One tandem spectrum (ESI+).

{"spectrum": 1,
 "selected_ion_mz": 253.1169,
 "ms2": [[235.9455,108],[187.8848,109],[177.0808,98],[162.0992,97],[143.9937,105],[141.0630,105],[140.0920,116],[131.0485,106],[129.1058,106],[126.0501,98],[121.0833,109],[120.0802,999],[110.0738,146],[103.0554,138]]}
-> Fragments with one fitting formula: 120.0802 C8H10N+. Formula candidates: C12H17N2O4+ (score 0.08, explains 31%). tR 1.2 min.

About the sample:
Study organism: Pseudomonas aeruginosa group
Mass spectrometer: maXis
Health: cystic fibrosis
Material: sputum (uncultured)
Dataset: WinCF pH Experiments
